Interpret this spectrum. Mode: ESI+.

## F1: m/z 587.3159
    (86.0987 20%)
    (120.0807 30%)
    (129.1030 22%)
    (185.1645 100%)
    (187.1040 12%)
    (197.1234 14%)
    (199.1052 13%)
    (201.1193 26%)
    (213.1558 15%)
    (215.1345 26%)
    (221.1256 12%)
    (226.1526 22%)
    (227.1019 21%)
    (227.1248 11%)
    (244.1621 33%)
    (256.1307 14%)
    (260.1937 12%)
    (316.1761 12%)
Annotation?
Low-mass fragments fit 129.1030 C6H13N2O+, 120.0807 C8H10N+. Commonly read as 120.0807 (phenylalanine immonium), though other structures fit. No formula scored well. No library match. RT = 230 s

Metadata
Organism: Mus musculus
Acquired on: maXis 4G
Extract: methanol-water (7:3)
Treatment: vehicle
Material: stomach
Dataset: Bile acids gavage experiment
